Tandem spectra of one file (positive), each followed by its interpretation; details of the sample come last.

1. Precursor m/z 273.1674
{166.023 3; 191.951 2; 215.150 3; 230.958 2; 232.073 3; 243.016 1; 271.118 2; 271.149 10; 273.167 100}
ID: Ion formula probably C12H26NaO5+. Another ion of the same compound would help confirm this. RT = 2.3 min

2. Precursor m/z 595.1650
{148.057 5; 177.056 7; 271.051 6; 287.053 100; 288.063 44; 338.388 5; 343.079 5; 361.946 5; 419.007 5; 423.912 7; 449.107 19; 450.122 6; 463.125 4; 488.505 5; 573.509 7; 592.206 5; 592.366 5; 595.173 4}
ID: Composition C27H31O15+; not identified further. A better scan would help confirm this. Confidence 0.98. RT = 2.4 min.
Peaks:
- 463.125 C22H23O11+
- 449.107 C21H21O11+
- 419.007 C14H11O15+
- 343.079 C18H15O7+
- 287.053 C15H11O6+

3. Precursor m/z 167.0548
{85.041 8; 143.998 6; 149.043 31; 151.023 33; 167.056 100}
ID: Likely siloxane background ion. Confidence 0.95. RT = 2.4 min

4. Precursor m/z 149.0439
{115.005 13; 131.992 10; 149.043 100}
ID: Ion formula probably C5H9O5+. A better scan would help confirm this. RT = 2.4 min

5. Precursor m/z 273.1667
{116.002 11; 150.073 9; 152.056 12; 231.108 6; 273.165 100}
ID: Composition C12H26NaO5+; not identified further. Another ion of the same compound would help confirm this. RT = 2.5 min

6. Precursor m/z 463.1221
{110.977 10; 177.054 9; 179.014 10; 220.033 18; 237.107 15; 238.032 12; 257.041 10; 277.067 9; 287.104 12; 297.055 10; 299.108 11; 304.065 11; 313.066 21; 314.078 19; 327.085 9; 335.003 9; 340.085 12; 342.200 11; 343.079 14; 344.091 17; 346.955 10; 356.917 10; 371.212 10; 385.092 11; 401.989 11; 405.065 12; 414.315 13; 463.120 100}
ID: Composition C22H23O11+; not identified further. A better scan would help confirm this. RT = 2.5 min

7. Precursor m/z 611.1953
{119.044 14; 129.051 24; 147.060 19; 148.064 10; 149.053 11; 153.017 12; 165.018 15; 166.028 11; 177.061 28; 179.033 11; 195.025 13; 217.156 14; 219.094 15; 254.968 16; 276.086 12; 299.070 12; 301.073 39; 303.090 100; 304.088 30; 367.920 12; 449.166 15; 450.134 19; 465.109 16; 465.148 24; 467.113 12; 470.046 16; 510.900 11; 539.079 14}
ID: Tentatively Hesperidin, COc1ccc(C2CC(=O)c3c(O)cc(OC4OC(COC5OC(C)C(O)C(O)C5O)C(O)C(O)C4O)cc3O2)cc1O or a related isomer (C28H34O15, [M+H]+). Confidence 0.56. RT = 2.5 min.
Peaks:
- 467.113 C21H23O12+
- 449.166 C19H29O12+
- 303.090 C9H19O11+
- 301.073 C9H17O11+
- 299.070 C20H11O3+
- 217.156 C15H21O+
- 179.033 C9H7O4+
- 165.018 C8H5O4+
- 153.017 C7H5O4+

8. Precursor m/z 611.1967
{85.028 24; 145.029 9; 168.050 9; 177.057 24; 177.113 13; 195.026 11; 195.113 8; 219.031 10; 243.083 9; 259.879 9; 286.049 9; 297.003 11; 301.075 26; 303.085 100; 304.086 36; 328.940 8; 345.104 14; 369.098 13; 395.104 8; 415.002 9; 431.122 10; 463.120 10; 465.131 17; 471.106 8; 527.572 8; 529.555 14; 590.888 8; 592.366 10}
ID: Tentatively Hesperidin, COc1ccc(C2CC(=O)c3c(O)cc(OC4OC(COC5OC(C)C(O)C(O)C5O)C(O)C(O)C4O)cc3O2)cc1O or a related isomer (C28H34O15, [M+H]+). Confidence 0.56. RT = 2.5 min.
Ranked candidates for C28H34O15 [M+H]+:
- 0.26 Hesperidin, COc1ccc(C2CC(=O)c3c(O)cc(OC4OC(COC5OC(C)C(O)C(O)C5O)C(O)C(O)C4O)cc3O2)cc1O
- 0.07 Neohesperidin, COc1ccc(C2CC(=O)c3c(O)cc(OC4OC(CO)C(O)C(O)C4OC4OC(C)C(O)C(O)C4O)cc3O2)cc1O
- 0.03 COc1ccc(C2CC(=O)c3c(O)cc(OC4OC(C)C(O)C(O)C4OC4OC(CO)C(O)C(O)C4O)cc3O2)cc1O
- 0.64 other
Peaks:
- 463.120 C22H23O11+
- 395.104 C11H23O15+
- 369.098 C20H17O7+
- 345.104 C11H21O12+
- 303.085 C16H15O6+
- 301.075 C9H17O11+
- 145.029 C9H5O2+
- 85.028 C4H5O2+

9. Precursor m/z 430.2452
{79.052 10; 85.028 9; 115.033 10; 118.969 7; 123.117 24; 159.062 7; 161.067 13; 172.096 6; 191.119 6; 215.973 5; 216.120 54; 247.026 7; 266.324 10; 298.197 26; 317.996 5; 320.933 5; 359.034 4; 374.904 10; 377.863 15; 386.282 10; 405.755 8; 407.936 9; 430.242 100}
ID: Composition C21H36NO8+; not identified further. A better scan would help confirm this. RT = 2.5 min

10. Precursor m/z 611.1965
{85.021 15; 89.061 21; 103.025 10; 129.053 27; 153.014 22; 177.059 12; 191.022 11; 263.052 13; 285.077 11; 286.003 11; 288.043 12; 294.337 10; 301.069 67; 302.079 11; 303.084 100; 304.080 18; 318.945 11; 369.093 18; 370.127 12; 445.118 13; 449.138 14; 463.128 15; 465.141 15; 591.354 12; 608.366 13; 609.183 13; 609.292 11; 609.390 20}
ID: Tentatively Hesperidin, COc1ccc(C2CC(=O)c3c(O)cc(OC4OC(COC5OC(C)C(O)C(O)C5O)C(O)C(O)C4O)cc3O2)cc1O or a related isomer (C28H34O15, [M+H]+). Confidence 0.69. RT = 2.5 min.
Ranked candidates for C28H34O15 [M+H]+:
- 0.26 Hesperidin, COc1ccc(C2CC(=O)c3c(O)cc(OC4OC(COC5OC(C)C(O)C(O)C5O)C(O)C(O)C4O)cc3O2)cc1O
- 0.07 COc1cc(O)cc(C2CC(=O)c3c(O)cc(OC4OC(CO)C(O)C(O)C4OC4OC(C)C(O)C(O)C4O)cc3O2)c1
- 0.04 COc1ccc(C=CC(=O)c2c(O)cc(OC3OC(CO)C(O)C(O)C3OC3OC(C)C(O)C(O)C3O)cc2O)cc1O
- 0.04 Clematin, COc1cc(C2CC(=O)c3c(O)cc(OC4OC(COC5OC(C)C(O)C(O)C5O)C(O)C(O)C4O)cc3O2)ccc1O
- 0.03 Neohesperidin, COc1ccc(C2CC(=O)c3c(O)cc(OC4OC(CO)C(O)C(O)C4OC4OC(C)C(O)C(O)C4O)cc3O2)cc1O
- 0.56 other
Peaks:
- 465.141 C22H25O11+
- 445.118 C15H25O15+
- 369.093 C20H17O7+
- 303.084 C16H15O6+
- 301.069 C16H13O6+
- 285.077 C16H13O5+
- 89.061 C4H9O2+

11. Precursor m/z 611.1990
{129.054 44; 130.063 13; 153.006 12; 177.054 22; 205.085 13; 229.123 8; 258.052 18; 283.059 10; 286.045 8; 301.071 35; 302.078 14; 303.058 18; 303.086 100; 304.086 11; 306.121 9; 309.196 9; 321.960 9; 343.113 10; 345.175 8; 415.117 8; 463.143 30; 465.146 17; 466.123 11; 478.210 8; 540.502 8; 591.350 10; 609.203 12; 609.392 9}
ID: [M+H]+ of C28H34O15; probably Hesperidin, COc1ccc(C2CC(=O)c3c(O)cc(OC4OC(COC5OC(C)C(O)C(O)C5O)C(O)C(O)C4O)cc3O2)cc1O or a near isomer. Confidence 0.87. RT = 2.5 min.
Ranked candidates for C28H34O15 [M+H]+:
- 0.27 Hesperidin, COc1ccc(C2CC(=O)c3c(O)cc(OC4OC(COC5OC(C)C(O)C(O)C5O)C(O)C(O)C4O)cc3O2)cc1O
- 0.11 Neohesperidin, COc1ccc(C2CC(=O)c3c(O)cc(OC4OC(CO)C(O)C(O)C4OC4OC(C)C(O)C(O)C4O)cc3O2)cc1O
- 0.03 Clematin, COc1cc(C2CC(=O)c3c(O)cc(OC4OC(COC5OC(C)C(O)C(O)C5O)C(O)C(O)C4O)cc3O2)ccc1O
- 0.03 COc1ccc(C=CC(=O)c2c(O)cc(OC3OC(CO)C(O)C(O)C3OC3OC(C)C(O)C(O)C3O)cc2O)cc1O
- 0.56 other
Peaks:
- 463.143 C19H27O13+
- 415.117 C25H19O6+
- 303.086 C16H15O6+
- 301.071 C16H13O6+
- 283.059 C16H11O5+
- 229.123 C15H17O2+
- 205.085 C12H13O3+
- 177.054 C10H9O3+
- 129.054 C6H9O3+

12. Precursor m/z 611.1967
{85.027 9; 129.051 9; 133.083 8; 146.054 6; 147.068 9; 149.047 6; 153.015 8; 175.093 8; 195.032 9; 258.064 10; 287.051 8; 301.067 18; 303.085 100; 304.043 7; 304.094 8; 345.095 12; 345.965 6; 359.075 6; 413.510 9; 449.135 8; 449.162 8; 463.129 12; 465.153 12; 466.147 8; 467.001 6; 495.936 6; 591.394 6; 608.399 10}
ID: [M+H]+ of C28H34O15; probably Hesperidin, COc1ccc(C2CC(=O)c3c(O)cc(OC4OC(COC5OC(C)C(O)C(O)C5O)C(O)C(O)C4O)cc3O2)cc1O or a near isomer. Likely class: Flavonoids. Confidence 0.75. RT = 2.6 min.
Peaks:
- 465.153 C26H25O8+
- 359.075 C18H15O8+
- 345.095 C18H17O7+
- 303.085 C16H15O6+
- 301.067 C16H13O6+
- 85.027 C4H5O2+

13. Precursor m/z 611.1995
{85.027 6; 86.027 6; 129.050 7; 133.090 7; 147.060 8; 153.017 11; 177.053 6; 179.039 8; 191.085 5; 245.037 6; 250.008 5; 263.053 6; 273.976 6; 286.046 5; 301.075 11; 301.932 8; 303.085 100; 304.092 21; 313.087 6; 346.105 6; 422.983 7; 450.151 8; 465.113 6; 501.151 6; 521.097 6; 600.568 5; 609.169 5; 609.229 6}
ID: Ion C28H35O15+, likely [M+H]+ of C28H34O15; structure open. Likely class: Flavonoids. Confidence 0.75. RT = 2.6 min.
Ranked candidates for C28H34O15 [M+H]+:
- 0.10 Hesperidin, COc1ccc(C2CC(=O)c3c(O)cc(OC4OC(COC5OC(C)C(O)C(O)C5O)C(O)C(O)C4O)cc3O2)cc1O
- 0.05 Neohesperidin, COc1ccc(C2CC(=O)c3c(O)cc(OC4OC(CO)C(O)C(O)C4OC4OC(C)C(O)C(O)C4O)cc3O2)cc1O
- 0.03 COc1cc(O)cc(C2CC(=O)c3c(O)cc(OC4OC(CO)C(O)C(O)C4OC4OC(C)C(O)C(O)C4O)cc3O2)c1
- 0.82 other
Peaks:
- 465.113 C25H21O9+
- 313.087 C21H13O3+
- 303.085 C16H15O6+
- 301.075 C9H17O11+
- 263.053 C13H11O6+
- 191.085 C15H11+
- 177.053 C10H9O3+
- 153.017 C7H5O4+

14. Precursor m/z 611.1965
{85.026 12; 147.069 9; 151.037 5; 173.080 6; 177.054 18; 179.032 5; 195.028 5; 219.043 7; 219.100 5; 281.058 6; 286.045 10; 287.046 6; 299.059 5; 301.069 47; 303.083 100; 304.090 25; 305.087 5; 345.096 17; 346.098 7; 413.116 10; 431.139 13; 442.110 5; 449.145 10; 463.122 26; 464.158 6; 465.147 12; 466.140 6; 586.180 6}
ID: Tentatively Hesperidin, COc1ccc(C2CC(=O)c3c(O)cc(OC4OC(COC5OC(C)C(O)C(O)C5O)C(O)C(O)C4O)cc3O2)cc1O or a related isomer (C28H34O15, [M+H]+). RT = 2.6 min

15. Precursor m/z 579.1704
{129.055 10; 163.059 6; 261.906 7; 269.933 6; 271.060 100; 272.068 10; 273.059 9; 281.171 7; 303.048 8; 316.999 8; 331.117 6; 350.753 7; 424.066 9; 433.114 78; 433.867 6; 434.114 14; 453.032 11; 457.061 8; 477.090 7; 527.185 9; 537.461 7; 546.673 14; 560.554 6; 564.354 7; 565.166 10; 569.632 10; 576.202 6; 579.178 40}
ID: Ion C27H31O14+, likely [M+H]+ of C27H30O14; structure open. Confidence 0.82. RT = 2.6 min.
Peaks:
- 457.061 C18H17O14+
- 453.032 C18H13O14+
- 433.114 C21H21O10+
- 331.117 C18H19O6+
- 316.999 C7H9O14+
- 303.048 C15H11O7+
- 273.059 C11H13O8+
- 271.060 C15H11O5+
- 163.059 C6H11O5+
- 129.055 C6H9O3+

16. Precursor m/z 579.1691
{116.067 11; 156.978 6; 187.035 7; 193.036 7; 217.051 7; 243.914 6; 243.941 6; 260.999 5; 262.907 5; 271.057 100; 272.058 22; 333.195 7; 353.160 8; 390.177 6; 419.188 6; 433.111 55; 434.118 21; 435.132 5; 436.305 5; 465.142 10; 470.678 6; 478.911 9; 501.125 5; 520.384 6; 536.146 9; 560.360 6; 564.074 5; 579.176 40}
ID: Composition C27H31O14+; not identified further. A better scan would help confirm this. RT = 2.6 min

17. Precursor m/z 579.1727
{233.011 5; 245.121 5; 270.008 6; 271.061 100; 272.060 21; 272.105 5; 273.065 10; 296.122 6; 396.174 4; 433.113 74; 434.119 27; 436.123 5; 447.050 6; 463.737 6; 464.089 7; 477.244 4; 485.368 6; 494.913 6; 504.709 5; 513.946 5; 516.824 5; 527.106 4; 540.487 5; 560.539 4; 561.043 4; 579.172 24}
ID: Ion C27H31O14+, likely [M+H]+ of C27H30O14; structure open. A better scan would help confirm this. Confidence 0.72. RT = 2.6 min.
Peaks:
- 579.172 C27H31O14+ (precursor)
- 433.113 C21H21O10+
- 271.061 C15H11O5+

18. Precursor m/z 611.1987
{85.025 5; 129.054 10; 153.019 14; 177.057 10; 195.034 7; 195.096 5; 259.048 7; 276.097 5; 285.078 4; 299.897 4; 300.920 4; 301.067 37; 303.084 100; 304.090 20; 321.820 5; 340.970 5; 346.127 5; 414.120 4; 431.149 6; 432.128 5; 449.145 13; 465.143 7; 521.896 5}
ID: Tentatively Hesperidin, COc1ccc(C2CC(=O)c3c(O)cc(OC4OC(COC5OC(C)C(O)C(O)C5O)C(O)C(O)C4O)cc3O2)cc1O or a related isomer (C28H34O15, [M+H]+). Likely class: Flavonoids. Confidence 0.65. RT = 2.6 min.
Peaks:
- 449.145 C22H25O10+
- 431.149 C26H23O6+
- 303.084 C16H15O6+
- 301.067 C16H13O6+
- 153.019 C7H5O4+
- 129.054 C6H9O3+

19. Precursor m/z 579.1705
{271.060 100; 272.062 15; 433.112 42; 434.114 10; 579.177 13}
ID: Tentatively Isorhoifolin, CC1OC(OCC2OC(Oc3cc(O)c4c(=O)cc(-c5ccc(O)cc5)oc4c3)C(O)C(O)C2O)C(O)C(O)C1O or a related isomer (C27H30O14, [M+H]+). Confidence 0.68. RT = 2.7 min.
Ranked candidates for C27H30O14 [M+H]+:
- 0.68 Isorhoifolin, CC1OC(OCC2OC(Oc3cc(O)c4c(=O)cc(-c5ccc(O)cc5)oc4c3)C(O)C(O)C2O)C(O)C(O)C1O
- 0.32 other
Peaks:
- 433.112 C21H21O10+
- 271.060 C15H11O5+

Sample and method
Source: Citrus sinensis
MS platform: maXis 4G
This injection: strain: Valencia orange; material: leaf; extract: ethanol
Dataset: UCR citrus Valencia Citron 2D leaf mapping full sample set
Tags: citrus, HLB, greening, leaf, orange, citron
